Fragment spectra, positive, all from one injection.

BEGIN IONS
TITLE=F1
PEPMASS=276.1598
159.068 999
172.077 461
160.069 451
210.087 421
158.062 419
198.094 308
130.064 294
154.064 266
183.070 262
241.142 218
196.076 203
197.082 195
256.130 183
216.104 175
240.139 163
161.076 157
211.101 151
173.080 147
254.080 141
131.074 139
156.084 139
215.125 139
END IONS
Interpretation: Precursor loses 2 H2O to 240.139. Likely formula C16H21NO3 ([M+H]+, ion C16H22NO3+). Much of the strong signal is not assigned to this ion. It comes off at 191 s.

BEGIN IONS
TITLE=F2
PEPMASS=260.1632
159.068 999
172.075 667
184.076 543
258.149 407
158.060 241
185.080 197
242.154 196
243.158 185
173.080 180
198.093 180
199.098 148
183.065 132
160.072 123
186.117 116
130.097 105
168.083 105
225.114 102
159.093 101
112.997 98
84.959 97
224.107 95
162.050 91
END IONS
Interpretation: Precursor loses H2O to 242.154. Tentative formulas, best first: C16H22NO2+ 0.73. Top candidate: [M+H]+ of C16H21NO2. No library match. It comes off at 225 s.

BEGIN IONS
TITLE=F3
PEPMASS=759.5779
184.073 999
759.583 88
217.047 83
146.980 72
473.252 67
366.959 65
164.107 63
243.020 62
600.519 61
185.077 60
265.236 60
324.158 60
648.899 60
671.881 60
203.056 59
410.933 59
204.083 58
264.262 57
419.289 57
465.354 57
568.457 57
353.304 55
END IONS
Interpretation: Ion formula probably C42H81NO8P+. The selected precursor is its M+1 isotope peak. Estimated probability 0.52. It comes off at 522 s.

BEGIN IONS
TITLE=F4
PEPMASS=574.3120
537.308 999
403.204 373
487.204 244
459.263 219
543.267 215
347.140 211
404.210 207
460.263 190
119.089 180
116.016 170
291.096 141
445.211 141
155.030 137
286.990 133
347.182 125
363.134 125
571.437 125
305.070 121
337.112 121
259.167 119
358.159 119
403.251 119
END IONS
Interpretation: Precursor loses CH5N to 543.267. No formula scored well. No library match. It comes off at 572 s.

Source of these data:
Organism listed for the study: Homo sapiens
MS platform: maXis
Preparation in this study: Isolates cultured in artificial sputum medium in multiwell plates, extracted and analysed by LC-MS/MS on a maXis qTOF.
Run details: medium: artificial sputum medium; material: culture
Study: CF Strains ASM Media
Tags: Cystic Fibrosis, isolates, pathogen
